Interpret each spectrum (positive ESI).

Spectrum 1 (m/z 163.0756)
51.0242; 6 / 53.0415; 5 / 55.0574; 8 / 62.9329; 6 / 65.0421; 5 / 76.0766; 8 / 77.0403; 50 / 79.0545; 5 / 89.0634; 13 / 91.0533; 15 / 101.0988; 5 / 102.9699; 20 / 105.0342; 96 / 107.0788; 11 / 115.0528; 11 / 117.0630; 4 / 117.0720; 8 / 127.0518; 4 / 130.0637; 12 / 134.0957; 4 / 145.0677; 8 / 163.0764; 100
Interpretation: Likely formula C10H10O2 ([M+H]+, ion C10H11O2+). Retention time: 423 s.

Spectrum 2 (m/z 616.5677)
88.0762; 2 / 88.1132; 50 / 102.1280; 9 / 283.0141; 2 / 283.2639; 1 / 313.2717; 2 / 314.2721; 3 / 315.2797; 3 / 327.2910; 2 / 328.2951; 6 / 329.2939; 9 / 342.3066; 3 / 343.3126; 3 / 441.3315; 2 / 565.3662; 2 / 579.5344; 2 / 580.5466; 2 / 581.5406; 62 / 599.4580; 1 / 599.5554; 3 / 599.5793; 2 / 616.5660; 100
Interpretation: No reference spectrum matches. No confident formula. By mass alone: 102.1280 C6H16N+, 88.1132 C5H14N+. Retention time: 506 s.

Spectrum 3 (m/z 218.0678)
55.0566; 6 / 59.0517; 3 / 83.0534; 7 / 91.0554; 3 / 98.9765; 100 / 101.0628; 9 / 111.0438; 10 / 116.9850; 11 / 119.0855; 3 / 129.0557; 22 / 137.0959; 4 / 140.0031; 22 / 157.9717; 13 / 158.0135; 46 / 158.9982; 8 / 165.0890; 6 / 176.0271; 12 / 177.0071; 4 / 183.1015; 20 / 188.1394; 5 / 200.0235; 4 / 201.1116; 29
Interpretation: Probably not a sample metabolite as such: calcium adduct ion, CaC5H17NO4Na+. Confidence 0.55. Retention time: 420 s.

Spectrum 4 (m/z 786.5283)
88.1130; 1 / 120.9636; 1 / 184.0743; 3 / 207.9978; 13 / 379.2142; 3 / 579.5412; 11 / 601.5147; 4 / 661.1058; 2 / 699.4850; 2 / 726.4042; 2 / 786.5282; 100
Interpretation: Likely formula C40H78NO10P ([M+Na]+, ion C40H78NNaO10P+). Class: Glycerophospholipids. Confidence 0.94. Retention time: 422 s.
Fragment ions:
- m/z 786.5282 precursor
- m/z 207.9978 C3H8NNaO6P+
- m/z 88.1130 C5H14N+

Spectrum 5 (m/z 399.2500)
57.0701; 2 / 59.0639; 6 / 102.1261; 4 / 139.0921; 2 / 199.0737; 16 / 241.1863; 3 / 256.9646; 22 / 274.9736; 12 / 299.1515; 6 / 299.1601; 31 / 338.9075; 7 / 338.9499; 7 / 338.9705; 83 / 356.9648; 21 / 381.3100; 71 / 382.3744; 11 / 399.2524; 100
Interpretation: Tentative composition C18H40O7P+. This spectrum alone may not be enough to confirm it. Retention time: 576 s.

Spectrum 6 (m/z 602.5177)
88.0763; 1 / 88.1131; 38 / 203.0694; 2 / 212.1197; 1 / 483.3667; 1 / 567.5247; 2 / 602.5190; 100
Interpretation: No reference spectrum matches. Ranked ion formulas (unconfirmed): C38H68NO4+ 0.15. By mass alone: 88.1131 C5H14N+. Retention time: 483 s.

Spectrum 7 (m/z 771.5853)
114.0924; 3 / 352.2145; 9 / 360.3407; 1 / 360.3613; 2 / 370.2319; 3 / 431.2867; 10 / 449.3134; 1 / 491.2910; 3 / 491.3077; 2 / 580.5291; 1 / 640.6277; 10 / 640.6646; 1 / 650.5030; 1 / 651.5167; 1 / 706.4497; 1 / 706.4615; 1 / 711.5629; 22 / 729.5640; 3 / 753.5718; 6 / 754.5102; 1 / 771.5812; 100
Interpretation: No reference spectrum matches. No confident formula. Neutral losses: C2H4O2 to 711.5629. By mass alone: 114.0924 C6H12NO+. Retention time: 559 s.

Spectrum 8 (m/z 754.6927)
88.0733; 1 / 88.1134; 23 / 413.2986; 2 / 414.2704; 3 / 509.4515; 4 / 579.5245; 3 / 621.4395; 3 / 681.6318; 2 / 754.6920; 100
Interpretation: Composition C46H92NO6+; not identified further. A better scan would help confirm this. Retention time: 552 s.

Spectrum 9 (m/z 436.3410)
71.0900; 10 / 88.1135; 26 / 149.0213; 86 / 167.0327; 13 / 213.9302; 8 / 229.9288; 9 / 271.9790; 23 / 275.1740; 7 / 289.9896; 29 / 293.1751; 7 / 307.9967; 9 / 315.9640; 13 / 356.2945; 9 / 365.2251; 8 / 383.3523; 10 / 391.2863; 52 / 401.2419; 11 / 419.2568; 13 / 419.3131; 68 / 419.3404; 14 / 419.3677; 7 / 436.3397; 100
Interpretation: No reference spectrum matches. No confident formula. Retention time: 571 s.

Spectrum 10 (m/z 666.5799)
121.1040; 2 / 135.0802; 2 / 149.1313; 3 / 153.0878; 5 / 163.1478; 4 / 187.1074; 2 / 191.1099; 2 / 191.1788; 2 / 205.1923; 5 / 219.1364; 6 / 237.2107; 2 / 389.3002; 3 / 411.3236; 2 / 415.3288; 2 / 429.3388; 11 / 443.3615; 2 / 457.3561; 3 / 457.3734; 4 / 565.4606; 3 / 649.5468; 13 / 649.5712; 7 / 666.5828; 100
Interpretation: Tentative composition C44H76NO3+. A better scan would help confirm this. Retention time: 591 s.

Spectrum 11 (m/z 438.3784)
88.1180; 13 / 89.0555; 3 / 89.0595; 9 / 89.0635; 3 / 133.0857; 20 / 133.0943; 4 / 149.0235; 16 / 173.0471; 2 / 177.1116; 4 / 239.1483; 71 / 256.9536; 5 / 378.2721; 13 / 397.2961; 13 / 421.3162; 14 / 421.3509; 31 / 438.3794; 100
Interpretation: Likely formula C23H48O6 ([M+NH4]+, ion C23H52NO6+). Class: Organooxygen compounds. Confidence 0.73. Retention time: 456 s.
Ranked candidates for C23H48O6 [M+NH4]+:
- 2-[2-[2-[2-(2-tridecoxyethoxy)ethoxy]ethoxy]ethoxy]ethanol, CCCCCCCCCCCCCOCCOCCOCCOCCOCCO 0.11
- CCCCCCCCCCCC(C)OCCOCCOCCOCCOCCO (in silico) 0.06
- other 0.83
Fragment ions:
- m/z 438.3794 precursor
- m/z 421.3509 C23H49O6+
- m/z 239.1483 C10H23O6+

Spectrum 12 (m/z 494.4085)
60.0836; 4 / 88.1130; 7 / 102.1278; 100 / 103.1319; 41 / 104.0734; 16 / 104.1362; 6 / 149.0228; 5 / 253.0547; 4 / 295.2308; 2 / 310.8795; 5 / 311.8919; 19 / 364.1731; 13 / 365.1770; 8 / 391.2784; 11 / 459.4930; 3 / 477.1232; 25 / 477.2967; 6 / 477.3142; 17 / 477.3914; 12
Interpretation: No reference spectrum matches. No confident formula. By mass alone: 102.1278 C6H16N+, 88.1130 C5H14N+. Retention time: 480 s.

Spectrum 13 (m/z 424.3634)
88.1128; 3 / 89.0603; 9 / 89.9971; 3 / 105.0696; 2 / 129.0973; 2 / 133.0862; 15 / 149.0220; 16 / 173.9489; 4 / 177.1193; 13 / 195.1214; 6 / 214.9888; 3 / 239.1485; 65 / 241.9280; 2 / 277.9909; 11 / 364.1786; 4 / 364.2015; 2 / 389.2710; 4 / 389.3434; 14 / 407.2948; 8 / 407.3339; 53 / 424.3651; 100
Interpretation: Tentative composition C22H50NO6+. Retention time: 475 s.

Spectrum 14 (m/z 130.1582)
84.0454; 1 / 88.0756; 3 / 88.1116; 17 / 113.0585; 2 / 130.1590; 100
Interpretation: Tentative composition C8H20N+. Confidence 0.72. Retention time: 486 s.
Fragment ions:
- m/z 130.1590 precursor
- m/z 88.1116 C5H14N+

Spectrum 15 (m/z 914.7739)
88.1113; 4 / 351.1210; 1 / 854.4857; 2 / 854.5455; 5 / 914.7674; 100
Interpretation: Tentative composition C57H102NO7+. The selected precursor is its M+2 isotope peak. Retention time: 522 s.

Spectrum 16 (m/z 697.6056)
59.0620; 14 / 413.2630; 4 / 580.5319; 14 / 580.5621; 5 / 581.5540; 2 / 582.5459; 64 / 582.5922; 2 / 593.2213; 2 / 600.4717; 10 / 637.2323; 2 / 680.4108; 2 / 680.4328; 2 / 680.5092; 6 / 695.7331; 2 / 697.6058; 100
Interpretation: Reads as inorganic or metal-containing ion. Confidence 0.80. Retention time: 526 s.

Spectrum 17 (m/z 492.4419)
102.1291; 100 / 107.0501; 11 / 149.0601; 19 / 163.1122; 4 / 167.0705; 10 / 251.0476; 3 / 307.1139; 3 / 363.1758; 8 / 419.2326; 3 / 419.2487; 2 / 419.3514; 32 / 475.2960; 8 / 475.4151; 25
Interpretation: Tentative composition C31H58NO3+. Retention time: 494 s.

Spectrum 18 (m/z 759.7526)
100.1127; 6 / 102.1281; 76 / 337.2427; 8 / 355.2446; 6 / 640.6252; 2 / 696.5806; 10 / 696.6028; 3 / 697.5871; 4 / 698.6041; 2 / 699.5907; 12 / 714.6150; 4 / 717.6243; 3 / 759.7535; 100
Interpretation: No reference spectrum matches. No confident formula. By mass alone: 102.1281 C6H16N+, 100.1127 C6H14N+. Retention time: 559 s.

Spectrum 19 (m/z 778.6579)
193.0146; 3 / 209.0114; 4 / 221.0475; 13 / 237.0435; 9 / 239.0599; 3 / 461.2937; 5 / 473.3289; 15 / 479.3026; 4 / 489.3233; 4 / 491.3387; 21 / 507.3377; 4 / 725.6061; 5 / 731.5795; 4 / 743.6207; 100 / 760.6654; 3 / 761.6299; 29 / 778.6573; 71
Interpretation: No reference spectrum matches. No confident formula. Neutral losses: NH3 to 761.6299, H2O + NH3 to 743.6207. Retention time: 578 s.

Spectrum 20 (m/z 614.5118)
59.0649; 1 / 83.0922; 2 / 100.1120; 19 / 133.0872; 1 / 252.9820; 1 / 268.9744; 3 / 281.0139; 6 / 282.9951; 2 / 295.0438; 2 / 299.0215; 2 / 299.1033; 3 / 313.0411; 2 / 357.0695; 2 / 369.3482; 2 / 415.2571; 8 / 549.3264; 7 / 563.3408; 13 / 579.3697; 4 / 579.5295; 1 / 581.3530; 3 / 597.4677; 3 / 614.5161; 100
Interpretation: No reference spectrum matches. No confident formula. By mass alone: 133.0872 C6H13O3+, 100.1120 C6H14N+. Retention time: 441 s.

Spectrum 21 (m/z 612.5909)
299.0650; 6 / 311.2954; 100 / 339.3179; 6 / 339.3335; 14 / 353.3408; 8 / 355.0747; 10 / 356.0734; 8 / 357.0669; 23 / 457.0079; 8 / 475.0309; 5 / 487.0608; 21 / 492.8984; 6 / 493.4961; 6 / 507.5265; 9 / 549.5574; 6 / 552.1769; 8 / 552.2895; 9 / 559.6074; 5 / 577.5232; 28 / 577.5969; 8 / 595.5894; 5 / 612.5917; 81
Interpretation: Tentative composition C38H78NO4+. Confidence 0.84. Retention time: 575 s.
Ranked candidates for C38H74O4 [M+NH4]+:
- Glycol distearate, CCCCCCCCCCCCCCCCCC(=O)OCCOC(=O)CCCCCCCCCCCCCCCCC 0.46
- ethyl 12-octadecanoyloxyoctadecanoate, CCCCCCCCCCCCCCCCCC(=O)OC(CCCCCC)CCCCCCCCCCC(=O)OCC 0.12
- other 0.42
Fragment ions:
- m/z 612.5917 precursor
- m/z 493.4961 C33H65O2+
- m/z 353.3408 C23H45O2+
- m/z 311.2954 C20H39O2+

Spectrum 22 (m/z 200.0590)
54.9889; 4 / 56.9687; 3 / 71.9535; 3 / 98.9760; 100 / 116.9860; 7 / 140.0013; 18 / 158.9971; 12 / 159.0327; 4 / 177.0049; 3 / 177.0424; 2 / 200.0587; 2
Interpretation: Probably not a sample metabolite as such: calcium adduct ion, CaC7H14NO3+. Confidence 0.58. Retention time: 424 s.

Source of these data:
Study design: Plasma metabolomics of high and low capacity running rats fed ad libitum or calorie restricted (40%) for one year. Animals were sampled fed or fasted. The aim is to link caloric restriction effects to intrinsic oxidative capacity.
Sample: material: lipid standards; method: reversed phase LC-QTOF; run type: standard
Data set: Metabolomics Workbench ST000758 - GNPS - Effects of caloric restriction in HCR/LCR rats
